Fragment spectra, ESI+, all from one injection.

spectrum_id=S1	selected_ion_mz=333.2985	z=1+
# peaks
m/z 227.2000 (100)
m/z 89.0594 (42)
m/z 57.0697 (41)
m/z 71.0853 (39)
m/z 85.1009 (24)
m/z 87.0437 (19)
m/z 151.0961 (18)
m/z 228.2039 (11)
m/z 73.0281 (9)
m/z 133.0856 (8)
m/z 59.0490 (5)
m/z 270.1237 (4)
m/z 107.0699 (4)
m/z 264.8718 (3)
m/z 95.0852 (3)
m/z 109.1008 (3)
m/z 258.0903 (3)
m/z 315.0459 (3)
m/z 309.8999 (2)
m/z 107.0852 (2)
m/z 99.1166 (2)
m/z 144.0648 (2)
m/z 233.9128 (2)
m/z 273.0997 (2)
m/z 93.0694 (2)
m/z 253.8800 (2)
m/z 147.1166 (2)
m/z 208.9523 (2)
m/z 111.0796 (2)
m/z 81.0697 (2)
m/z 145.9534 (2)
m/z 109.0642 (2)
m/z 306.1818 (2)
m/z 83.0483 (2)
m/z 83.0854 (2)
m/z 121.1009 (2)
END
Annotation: Ion formula C19H41O4+; adduct and structure open. Likely class: Organooxygen compounds. (p = 0.98). tR 9.4 min.
Annotated peaks: 57.0697 C4H9+; 59.0490 C3H7O+; 71.0853 C5H11+; 73.0281 C3H5O2+; 85.1009 C6H13+; 87.0437 C4H7O2+; 151.0961 C6H15O4+ (loss of C13H26)

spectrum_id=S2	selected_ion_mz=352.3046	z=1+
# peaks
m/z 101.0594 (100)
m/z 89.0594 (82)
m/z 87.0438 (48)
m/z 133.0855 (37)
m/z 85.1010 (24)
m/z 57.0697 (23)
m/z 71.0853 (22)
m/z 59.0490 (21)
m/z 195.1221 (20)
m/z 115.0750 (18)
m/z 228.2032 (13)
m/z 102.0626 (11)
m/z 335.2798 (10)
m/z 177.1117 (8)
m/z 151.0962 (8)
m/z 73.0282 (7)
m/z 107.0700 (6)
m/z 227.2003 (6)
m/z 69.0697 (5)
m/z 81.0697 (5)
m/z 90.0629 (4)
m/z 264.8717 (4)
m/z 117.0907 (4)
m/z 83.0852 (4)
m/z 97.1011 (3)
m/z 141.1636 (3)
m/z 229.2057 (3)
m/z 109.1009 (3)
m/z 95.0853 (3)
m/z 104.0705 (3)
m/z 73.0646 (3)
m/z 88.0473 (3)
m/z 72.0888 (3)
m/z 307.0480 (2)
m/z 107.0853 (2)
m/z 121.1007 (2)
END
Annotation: Tentatively 2-[2-[2-(2-decoxyethoxy)ethoxy]ethoxy]ethanol, CCCCCCCCCCOCCOCCOCCOCCO or a related isomer (C18H38O5, [M+NH4]+). Likely class: Organooxygen compounds. (p = 0.51). tR 9.4 min.
Annotated peaks: 57.0697 C4H9+; 59.0490 C3H7O+; 69.0697 C5H9+; 71.0853 C5H11+; 73.0282 C3H5O2+; 81.0697 C6H9+; 85.1010 C6H13+; 87.0438 C4H7O2+; 101.0594 C5H9O2+; 107.0700 C4H11O3+; 115.0750 C6H11O2+; 117.0907 C6H13O2+; 151.0962 C6H15O4+; 195.1221 C8H19O5+ (loss of C10H23N)

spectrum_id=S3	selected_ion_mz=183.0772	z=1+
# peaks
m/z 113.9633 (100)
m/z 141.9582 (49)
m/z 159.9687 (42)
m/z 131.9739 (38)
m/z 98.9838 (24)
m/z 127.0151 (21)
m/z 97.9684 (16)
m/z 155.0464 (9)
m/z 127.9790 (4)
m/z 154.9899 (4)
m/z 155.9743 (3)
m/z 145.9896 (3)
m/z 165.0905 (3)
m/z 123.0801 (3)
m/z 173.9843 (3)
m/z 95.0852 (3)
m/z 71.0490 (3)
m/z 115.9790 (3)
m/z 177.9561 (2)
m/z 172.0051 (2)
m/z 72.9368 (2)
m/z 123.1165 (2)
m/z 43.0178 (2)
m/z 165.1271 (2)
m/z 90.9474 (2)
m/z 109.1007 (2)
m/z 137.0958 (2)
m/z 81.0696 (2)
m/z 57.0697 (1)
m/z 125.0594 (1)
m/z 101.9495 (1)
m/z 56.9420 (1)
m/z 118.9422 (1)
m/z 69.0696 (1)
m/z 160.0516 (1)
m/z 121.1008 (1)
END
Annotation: Best ion formula, uncertain: C6H16O4P+. Much of the strong signal is not assigned to this ion. tR 9.4 min.

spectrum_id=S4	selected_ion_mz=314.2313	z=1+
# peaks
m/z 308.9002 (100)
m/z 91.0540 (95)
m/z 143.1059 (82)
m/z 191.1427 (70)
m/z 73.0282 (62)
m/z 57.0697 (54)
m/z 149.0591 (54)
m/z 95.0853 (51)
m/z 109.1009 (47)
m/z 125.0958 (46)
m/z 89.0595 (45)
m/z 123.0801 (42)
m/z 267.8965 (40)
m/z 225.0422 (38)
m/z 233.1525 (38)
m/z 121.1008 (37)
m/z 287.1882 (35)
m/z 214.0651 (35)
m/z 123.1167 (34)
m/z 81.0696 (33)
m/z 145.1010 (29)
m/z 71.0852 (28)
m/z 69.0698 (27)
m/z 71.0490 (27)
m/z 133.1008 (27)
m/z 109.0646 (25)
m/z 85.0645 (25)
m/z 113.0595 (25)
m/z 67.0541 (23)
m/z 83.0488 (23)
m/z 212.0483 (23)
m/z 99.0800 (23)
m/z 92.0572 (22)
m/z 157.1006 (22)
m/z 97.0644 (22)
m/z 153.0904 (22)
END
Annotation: Ion C17H32NO4+, likely [M+NH4]+ of C17H28O4; structure open. (p = 0.86). tR 9.5 min.
Annotated peaks: 57.0697 C4H9+; 67.0541 C5H7+; 69.0698 C5H9+; 71.0490 C4H7O+; 71.0852 C5H11+; 73.0282 C3H5O2+; 81.0696 C6H9+; 83.0488 C5H7O+; 85.0645 C5H9O+; 91.0540 C7H7+; 95.0853 C7H11+; 97.0644 C6H9O+; 99.0800 C6H11O+; 109.0646 C7H9O+; 109.1009 C8H13+; 113.0595 C6H9O2+; 121.1008 C9H13+ (loss of C8H19NO4); 123.0801 C8H11O+ (loss of C9H21NO3); 123.1167 C9H15+ (loss of C8H17NO4); 125.0958 C8H13O+ (loss of C9H19NO3); 143.1059 C8H15O2+ (loss of C9H17NO2); 145.1010 C11H13+ (loss of C6H19NO4); 149.0591 C9H9O2+ (loss of C8H23NO2); 153.0904 C9H13O2+ (loss of C8H19NO2); 157.1006 C12H13+ (loss of C5H19NO4); 233.1525 C15H21O2+ (loss of C2H11NO2)

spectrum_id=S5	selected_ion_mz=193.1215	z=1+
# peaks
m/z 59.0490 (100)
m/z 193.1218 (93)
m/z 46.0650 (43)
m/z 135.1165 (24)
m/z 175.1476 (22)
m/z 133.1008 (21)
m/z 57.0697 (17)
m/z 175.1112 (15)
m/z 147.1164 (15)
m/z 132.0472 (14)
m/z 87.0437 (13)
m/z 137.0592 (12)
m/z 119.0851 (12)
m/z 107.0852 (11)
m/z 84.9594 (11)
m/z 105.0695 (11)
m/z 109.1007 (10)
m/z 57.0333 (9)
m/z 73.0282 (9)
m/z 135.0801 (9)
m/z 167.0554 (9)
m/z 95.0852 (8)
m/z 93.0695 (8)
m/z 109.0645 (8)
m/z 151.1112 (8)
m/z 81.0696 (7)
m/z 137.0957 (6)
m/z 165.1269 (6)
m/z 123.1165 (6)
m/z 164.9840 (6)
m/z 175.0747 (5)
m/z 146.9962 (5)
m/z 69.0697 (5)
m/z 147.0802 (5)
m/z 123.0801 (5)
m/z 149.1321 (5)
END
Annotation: Ion C12H17O2+, likely [M+H]+ of C12H16O2; structure open. (p = 0.87). tR 9.5 min.
Annotated peaks: 57.0333 C3H5O+ (loss of C9H12O); 57.0697 C4H9+ (loss of C8H8O2); 59.0490 C3H7O+ (loss of C9H10O); 69.0697 C5H9+ (loss of C7H8O2); 73.0282 C3H5O2+ (loss of C9H12); 81.0696 C6H9+ (loss of C6H8O2); 87.0437 C4H7O2+ (loss of C8H10); 93.0695 C7H9+ (loss of C5H8O2); 95.0852 C7H11+ (loss of C5H6O2); 105.0695 C8H9+ (loss of C4H8O2); 107.0852 C8H11+ (loss of C4H6O2); 109.0645 C7H9O+ (loss of C5H8O); 109.1007 C8H13+ (loss of C4H4O2); 119.0851 C9H11+ (loss of C3H6O2); 123.0801 C8H11O+ (loss of C4H6O); 123.1165 C9H15+ (loss of C3H2O2); 135.0801 C9H11O+ (loss of C3H6O); 135.1165 C10H15+ (loss of C2H2O2); 137.0592 C8H9O2+ (loss of C4H8); 137.0957 C9H13O+ (loss of C3H4O); 147.0802 C10H11O+ (loss of C2H6O); 147.1164 C11H15+ (loss of CH2O2); 149.1321 C11H17+ (loss of CO2); 151.1112 C10H15O+ (loss of C2H2O); 165.1269 C11H17O+ (loss of CO); 175.1112 C12H15O+ (loss of H2O); 193.1218 C12H17O2+ precursor

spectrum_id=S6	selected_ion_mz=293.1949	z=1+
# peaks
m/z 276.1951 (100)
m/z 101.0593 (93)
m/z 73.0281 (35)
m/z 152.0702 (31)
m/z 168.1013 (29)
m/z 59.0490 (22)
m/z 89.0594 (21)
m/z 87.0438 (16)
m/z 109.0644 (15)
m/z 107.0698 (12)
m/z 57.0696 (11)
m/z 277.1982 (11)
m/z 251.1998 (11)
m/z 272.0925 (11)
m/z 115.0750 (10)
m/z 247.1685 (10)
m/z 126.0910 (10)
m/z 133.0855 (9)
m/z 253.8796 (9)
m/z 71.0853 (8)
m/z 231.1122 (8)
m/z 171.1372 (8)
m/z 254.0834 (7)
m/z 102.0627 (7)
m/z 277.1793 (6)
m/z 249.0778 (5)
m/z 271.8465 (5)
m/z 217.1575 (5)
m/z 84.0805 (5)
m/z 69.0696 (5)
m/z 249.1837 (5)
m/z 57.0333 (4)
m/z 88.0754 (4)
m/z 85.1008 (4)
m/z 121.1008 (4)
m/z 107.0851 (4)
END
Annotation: Ion C14H29O6+, likely [M+H]+ of C14H28O6; structure open. (p = 0.82). tR 9.5 min.
Annotated peaks: 57.0333 C3H5O+; 57.0696 C4H9+; 59.0490 C3H7O+; 69.0696 C5H9+; 71.0853 C5H11+; 73.0281 C3H5O2+; 85.1008 C6H13+; 87.0438 C4H7O2+; 89.0594 C4H9O2+; 101.0593 C5H9O2+ (loss of C9H20O4); 107.0698 C4H11O3+ (loss of C10H18O3); 109.0644 C7H9O+ (loss of C7H20O5); 115.0750 C6H11O2+ (loss of C8H18O4); 121.1008 C9H13+ (loss of C5H16O6); 171.1372 C10H19O2+ (loss of C4H10O4)

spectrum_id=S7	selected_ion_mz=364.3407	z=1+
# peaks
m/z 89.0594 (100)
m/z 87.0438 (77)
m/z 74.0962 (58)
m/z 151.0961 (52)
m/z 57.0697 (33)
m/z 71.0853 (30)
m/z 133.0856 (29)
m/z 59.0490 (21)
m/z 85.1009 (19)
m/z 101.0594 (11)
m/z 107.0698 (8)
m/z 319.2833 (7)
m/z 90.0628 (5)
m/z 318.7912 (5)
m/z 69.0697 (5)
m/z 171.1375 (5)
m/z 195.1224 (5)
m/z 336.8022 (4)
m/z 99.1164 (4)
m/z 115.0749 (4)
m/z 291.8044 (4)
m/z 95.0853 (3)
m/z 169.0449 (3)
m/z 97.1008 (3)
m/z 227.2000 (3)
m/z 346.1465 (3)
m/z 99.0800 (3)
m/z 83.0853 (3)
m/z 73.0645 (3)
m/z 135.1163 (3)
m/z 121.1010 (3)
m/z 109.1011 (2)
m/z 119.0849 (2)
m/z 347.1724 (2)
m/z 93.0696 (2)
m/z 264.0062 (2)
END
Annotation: Best ion formula, uncertain: C20H46NO4+. (p = 0.83). tR 9.6 min.
Annotated peaks: 57.0697 C4H9+; 59.0490 C3H7O+; 69.0697 C5H9+; 71.0853 C5H11+; 85.1009 C6H13+; 87.0438 C4H7O2+; 101.0594 C5H9O2+; 107.0698 C4H11O3+; 151.0961 C6H15O4+; 171.1375 C10H19O2+ (loss of C10H27NO2); 319.2833 C18H39O4+ (loss of C2H7N)

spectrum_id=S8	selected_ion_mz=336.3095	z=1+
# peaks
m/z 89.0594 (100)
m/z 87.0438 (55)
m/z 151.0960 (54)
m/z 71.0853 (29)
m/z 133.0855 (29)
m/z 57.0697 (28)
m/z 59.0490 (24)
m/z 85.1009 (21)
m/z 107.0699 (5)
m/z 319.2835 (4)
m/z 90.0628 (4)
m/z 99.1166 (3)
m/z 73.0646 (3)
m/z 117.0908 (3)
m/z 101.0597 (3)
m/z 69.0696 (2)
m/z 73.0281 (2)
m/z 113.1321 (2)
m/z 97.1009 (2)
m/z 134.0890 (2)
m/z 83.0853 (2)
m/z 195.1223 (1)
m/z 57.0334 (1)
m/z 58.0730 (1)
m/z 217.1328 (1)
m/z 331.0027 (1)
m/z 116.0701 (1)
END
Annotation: Tentatively Triethylene Glycol Monododecyl Ether, CCCCCCCCCCCCOCCOCCOCCO or a related isomer (C18H38O4, [M+NH4]+). Likely class: Organooxygen compounds. (p = 0.50). tR 9.6 min.
Candidates for C18H38O4 [M+NH4]+, with the chance of each: 50% Triethylene Glycol Monododecyl Ether, CCCCCCCCCCCCOCCOCCOCCO; 50% not listed
Annotated peaks: 57.0697 C4H9+; 59.0490 C3H7O+; 71.0853 C5H11+; 85.1009 C6H13+; 87.0438 C4H7O2+; 107.0699 C4H11O3+; 151.0960 C6H15O4+ (loss of C12H27N)

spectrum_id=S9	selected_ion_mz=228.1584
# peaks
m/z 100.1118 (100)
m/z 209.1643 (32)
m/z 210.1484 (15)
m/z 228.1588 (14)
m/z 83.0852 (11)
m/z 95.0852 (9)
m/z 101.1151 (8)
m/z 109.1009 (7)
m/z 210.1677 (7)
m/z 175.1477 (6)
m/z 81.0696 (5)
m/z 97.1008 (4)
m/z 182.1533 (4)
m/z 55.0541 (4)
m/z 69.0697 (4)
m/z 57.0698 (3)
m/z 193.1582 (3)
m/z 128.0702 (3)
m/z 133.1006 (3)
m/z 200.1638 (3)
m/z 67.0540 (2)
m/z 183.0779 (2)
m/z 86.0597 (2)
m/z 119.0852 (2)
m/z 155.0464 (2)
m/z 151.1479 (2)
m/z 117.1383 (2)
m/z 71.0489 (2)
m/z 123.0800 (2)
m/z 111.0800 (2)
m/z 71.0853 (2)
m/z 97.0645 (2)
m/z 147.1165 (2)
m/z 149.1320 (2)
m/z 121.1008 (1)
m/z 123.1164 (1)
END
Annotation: Ion C12H22NO3+, likely [M+H]+ of C12H21NO3; structure open. (p = 0.85). tR 9.6 min.
Annotated peaks: 81.0696 C6H9+ (loss of C6H13NO3); 83.0852 C6H11+ (loss of C6H11NO3); 95.0852 C7H11+ (loss of C5H11NO3); 97.1008 C7H13+ (loss of C5H9NO3); 100.1118 C6H14N+ (loss of C6H8O3); 109.1009 C8H13+ (loss of C4H9NO3); 182.1533 C11H20NO+ (loss of CH2O2); 210.1484 C12H20NO2+ (loss of H2O); 228.1588 C12H22NO3+ precursor

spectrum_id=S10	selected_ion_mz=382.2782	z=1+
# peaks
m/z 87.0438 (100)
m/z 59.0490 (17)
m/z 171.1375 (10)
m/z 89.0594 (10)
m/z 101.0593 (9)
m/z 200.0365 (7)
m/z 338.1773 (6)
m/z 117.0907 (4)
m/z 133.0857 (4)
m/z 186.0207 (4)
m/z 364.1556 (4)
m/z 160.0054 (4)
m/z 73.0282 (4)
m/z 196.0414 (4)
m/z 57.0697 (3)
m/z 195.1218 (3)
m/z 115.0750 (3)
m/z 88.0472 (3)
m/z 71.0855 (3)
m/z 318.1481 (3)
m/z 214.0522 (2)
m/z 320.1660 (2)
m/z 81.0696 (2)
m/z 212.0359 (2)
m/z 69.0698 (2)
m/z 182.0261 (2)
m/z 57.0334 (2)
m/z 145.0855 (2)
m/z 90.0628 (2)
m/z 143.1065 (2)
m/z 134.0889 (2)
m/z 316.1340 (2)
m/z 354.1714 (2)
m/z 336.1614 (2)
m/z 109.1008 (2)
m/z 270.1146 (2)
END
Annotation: Ion C18H40NO7+, likely [M+NH4]+ of C18H36O7; structure open. (p = 0.86). tR 9.6 min.
Annotated peaks: 59.0490 C3H7O+; 87.0438 C4H7O2+; 89.0594 C4H9O2+; 101.0593 C5H9O2+; 117.0907 C6H13O2+; 171.1375 C10H19O2+

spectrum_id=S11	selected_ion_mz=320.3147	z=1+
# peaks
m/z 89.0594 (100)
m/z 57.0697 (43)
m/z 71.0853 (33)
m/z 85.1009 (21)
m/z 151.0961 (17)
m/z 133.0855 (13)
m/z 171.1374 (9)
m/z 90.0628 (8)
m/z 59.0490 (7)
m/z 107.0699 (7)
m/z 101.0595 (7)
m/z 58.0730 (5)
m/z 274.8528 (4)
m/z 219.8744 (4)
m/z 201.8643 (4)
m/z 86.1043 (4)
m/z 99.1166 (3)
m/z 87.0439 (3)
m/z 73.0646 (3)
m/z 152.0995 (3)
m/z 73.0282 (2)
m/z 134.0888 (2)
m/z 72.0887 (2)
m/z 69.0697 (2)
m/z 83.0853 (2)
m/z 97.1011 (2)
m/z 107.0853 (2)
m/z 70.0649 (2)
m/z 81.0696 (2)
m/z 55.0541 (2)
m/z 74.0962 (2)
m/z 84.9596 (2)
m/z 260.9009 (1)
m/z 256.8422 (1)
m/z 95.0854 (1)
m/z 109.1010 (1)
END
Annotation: Best ion formula, uncertain: C18H42NO3+. (p = 0.70). tR 9.6 min.
Candidates for C18H38O3 [M+NH4]+, with the chance of each: 23% 2-(2-tetradecoxyethoxy)ethanol, CCCCCCCCCCCCCCOCCOCCO; 77% not listed
Annotated peaks: 57.0697 C4H9+; 59.0490 C3H7O+; 71.0853 C5H11+; 85.1009 C6H13+; 101.0595 C5H9O2+; 107.0699 C4H11O3+; 171.1374 C10H19O2+ (loss of C8H23NO)

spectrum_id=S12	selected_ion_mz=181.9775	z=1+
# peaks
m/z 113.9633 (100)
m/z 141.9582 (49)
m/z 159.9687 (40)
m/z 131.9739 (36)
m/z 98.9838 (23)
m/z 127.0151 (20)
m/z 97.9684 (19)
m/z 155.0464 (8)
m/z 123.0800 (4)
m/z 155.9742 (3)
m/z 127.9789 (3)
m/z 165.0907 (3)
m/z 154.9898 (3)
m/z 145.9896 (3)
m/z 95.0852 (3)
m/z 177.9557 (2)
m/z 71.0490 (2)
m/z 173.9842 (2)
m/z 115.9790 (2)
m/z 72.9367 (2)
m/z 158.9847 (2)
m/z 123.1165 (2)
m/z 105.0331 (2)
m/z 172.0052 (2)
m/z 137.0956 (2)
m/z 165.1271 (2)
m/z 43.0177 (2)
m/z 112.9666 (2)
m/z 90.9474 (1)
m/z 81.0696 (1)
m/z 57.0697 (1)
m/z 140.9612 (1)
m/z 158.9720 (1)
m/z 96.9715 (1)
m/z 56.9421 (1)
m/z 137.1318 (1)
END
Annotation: Likely inorganic or metal-containing ion. (p = 0.80). tR 9.6 min.

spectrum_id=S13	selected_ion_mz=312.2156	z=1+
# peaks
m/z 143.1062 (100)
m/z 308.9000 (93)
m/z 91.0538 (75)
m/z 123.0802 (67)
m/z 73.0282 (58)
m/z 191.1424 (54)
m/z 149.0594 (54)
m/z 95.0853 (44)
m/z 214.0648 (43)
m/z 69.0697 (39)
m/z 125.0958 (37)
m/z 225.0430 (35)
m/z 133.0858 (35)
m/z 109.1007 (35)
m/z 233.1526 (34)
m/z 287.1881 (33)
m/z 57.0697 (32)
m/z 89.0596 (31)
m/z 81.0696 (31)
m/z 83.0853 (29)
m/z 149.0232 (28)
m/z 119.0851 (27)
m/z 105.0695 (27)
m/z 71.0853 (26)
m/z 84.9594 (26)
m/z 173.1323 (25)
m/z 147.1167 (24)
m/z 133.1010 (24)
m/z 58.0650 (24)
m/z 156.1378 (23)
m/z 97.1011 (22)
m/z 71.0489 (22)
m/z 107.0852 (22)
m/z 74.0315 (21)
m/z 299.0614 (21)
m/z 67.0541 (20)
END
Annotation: Best ion formula, uncertain: C17H30NO4+. (p = 0.84). tR 9.6 min.
Annotated peaks: 57.0697 C4H9+; 67.0541 C5H7+; 69.0697 C5H9+; 71.0489 C4H7O+; 71.0853 C5H11+; 73.0282 C3H5O2+; 81.0696 C6H9+; 83.0853 C6H11+; 91.0538 C7H7+; 95.0853 C7H11+; 97.1011 C7H13+; 105.0695 C8H9+; 107.0852 C8H11+; 109.1007 C8H13+; 119.0851 C9H11+ (loss of C8H19NO4); 123.0802 C8H11O+ (loss of C9H19NO3); 125.0958 C8H13O+ (loss of C9H17NO3); 143.1062 C8H15O2+ (loss of C9H15NO2); 147.1167 C11H15+ (loss of C6H15NO4); 149.0232 C8H5O3+ (loss of C9H25NO); 149.0594 C9H9O2+ (loss of C8H21NO2); 156.1378 C9H18NO+ (loss of C8H12O3); 191.1424 C13H19O+ (loss of C4H11NO3); 233.1526 C15H21O2+ (loss of C2H9NO2)

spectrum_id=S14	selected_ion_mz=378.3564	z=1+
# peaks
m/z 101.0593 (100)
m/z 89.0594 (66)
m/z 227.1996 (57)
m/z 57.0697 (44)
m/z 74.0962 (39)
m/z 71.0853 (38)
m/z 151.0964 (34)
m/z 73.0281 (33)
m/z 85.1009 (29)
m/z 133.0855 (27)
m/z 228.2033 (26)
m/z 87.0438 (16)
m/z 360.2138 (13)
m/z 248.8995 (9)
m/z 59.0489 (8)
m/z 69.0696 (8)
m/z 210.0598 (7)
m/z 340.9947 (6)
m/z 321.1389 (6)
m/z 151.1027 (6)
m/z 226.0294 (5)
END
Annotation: Best ion formula, uncertain: C21H48NO4+. (p = 0.78). tR 9.6 min.
Annotated peaks: 57.0697 C4H9+; 59.0489 C3H7O+; 69.0696 C5H9+; 71.0853 C5H11+; 73.0281 C3H5O2+; 85.1009 C6H13+; 87.0438 C4H7O2+; 101.0593 C5H9O2+; 151.0964 C6H15O4+

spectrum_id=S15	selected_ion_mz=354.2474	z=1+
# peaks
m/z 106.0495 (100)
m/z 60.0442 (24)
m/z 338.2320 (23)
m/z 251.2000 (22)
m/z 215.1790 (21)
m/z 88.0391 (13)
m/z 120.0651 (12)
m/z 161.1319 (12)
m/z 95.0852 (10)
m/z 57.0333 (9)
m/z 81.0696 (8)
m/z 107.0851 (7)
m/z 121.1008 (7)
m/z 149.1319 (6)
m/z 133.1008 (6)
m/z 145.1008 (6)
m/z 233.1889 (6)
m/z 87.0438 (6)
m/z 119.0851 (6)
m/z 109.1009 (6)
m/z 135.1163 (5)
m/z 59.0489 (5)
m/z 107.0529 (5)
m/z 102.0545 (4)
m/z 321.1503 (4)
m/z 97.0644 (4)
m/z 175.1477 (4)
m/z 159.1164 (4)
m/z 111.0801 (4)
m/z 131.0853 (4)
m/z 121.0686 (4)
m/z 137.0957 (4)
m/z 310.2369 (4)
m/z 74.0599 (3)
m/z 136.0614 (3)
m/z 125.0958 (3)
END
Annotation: Best ion formula, uncertain: C16H36NO7+. This scan alone may not settle the call. (p = 0.81). tR 9.6 min.
Annotated peaks: 57.0333 C3H5O+; 59.0489 C3H7O+; 81.0696 C6H9+; 87.0438 C4H7O2+; 95.0852 C7H11+; 97.0644 C6H9O+; 107.0851 C8H11+; 109.1009 C8H13+; 119.0851 C9H11+; 121.1008 C9H13+; 135.1163 C10H15+; 145.1008 C11H13+; 149.1319 C11H17+; 159.1164 C12H15+ (loss of C4H21NO7); 161.1319 C12H17+ (loss of C4H19NO7); 175.1477 C13H19+ (loss of C3H17NO7)

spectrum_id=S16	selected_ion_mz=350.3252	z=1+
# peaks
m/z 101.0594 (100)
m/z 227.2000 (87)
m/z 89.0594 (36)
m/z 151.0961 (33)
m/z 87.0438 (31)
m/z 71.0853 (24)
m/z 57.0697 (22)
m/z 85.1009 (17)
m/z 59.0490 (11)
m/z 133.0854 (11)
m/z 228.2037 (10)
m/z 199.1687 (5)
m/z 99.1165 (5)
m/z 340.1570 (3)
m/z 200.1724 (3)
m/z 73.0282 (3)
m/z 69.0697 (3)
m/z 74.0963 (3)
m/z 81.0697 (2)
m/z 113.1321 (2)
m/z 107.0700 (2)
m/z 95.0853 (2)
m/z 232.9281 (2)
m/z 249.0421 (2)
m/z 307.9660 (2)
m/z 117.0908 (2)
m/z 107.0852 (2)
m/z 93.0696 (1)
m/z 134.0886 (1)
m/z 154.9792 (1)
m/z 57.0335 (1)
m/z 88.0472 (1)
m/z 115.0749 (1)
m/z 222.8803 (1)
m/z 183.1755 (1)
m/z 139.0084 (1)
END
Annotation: Ion C19H44NO4+, likely [M+NH4]+ of C19H40O4; structure open. Likely class: Organooxygen compounds. (p = 0.88). tR 9.6 min.
Candidates for C19H40O4 [M+NH4]+, with the chance of each: 45% 2-[2-(2-tridecoxyethoxy)ethoxy]ethanol, CCCCCCCCCCCCCOCCOCCOCCO; 5% 2-[2-[2-(11-methyldodecoxy)ethoxy]ethoxy]ethanol, CC(C)CCCCCCCCCCOCCOCCOCCO; 50% not listed
Annotated peaks: 57.0697 C4H9+; 59.0490 C3H7O+; 71.0853 C5H11+; 85.1009 C6H13+; 87.0438 C4H7O2+; 99.1165 C7H15+; 101.0594 C5H9O2+; 151.0961 C6H15O4+ (loss of C13H29N)

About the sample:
Sample origin: Archangium primigenium
Acquired on: Orbitrap Fusion
Run details: method: Orbitrap Fusion
Data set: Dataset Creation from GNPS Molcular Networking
Tags: Archangium
